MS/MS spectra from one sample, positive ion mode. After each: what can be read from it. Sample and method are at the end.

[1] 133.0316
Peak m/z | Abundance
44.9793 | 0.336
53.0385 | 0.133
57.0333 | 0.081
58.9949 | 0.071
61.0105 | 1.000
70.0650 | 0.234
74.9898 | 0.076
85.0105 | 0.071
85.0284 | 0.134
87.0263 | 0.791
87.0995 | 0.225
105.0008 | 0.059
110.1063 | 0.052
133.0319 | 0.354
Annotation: Mass differences fit CH2O2 to 87.0263. Low-mass fragments fit 85.0284 C4H5O2+, 57.0333 C3H5O+, 53.0385 C4H5+. No confident formula. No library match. The spectrum may be mixed. tR 14.0 min. Collision energy 50.

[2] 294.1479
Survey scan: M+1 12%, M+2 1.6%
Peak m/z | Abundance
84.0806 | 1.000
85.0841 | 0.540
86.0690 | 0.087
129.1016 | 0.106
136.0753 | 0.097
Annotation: Ion C11H24N3O4S+, likely [M+H]+ of C11H23N3O4S; structure open. Likely class: Carboxylic acids and derivatives. This scan alone may not settle the call. Confidence 0.93. tR 14.0 min. Collision energy 50.
Fragment ions: 136.0753 = C8H10NO+ | 129.1016 = C6H13N2O+ | 84.0806 = C5H10N+
Candidates for C11H23N3O4S [M+H]+, with the chance of each: 2-(2,6-diaminohexanoylamino)-4-methylsulfinylbutanoic acid, CS(=O)CCC(NC(=O)C(N)CCCCN)C(=O)O (0.22) | CS(=O)CCC(N)C(=O)NC(CCCCN)C(=O)O (in silico) (0.05) | none of these (0.73)

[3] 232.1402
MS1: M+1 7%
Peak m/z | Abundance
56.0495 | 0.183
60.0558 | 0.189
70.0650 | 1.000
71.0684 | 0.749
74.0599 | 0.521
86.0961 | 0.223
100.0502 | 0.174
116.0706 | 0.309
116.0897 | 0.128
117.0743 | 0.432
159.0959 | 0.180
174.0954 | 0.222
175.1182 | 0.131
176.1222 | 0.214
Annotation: Ion C8H18N5O3+, likely [M+H]+ of C8H17N5O3; structure open. Likely class: Carboxylic acids and derivatives. Confidence 0.77. tR 14.0 min. Collision energy 50.
Fragment ions: 175.1182 = C6H15N4O2+ | 116.0706 = C5H10NO2+ | 100.0502 = C3H6N3O+ | 86.0961 = C5H12N+ | 74.0599 = C3H8NO+ | 70.0650 = C4H8N+ | 56.0495 = C3H6N+
Candidates for C8H17N5O3 [M+H]+, with the chance of each: Gly-Arg, N=C(N)NCCCC(NC(=O)CN)C(=O)O (0.13) | none of these (0.87)

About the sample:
Species: Escherichia coli
Instrument: Thermo Orbitrap Exploris 240
Run details: material: culture supernatant; strain: clinical isolate; time: 4 h; dose: 4x MIC
Project: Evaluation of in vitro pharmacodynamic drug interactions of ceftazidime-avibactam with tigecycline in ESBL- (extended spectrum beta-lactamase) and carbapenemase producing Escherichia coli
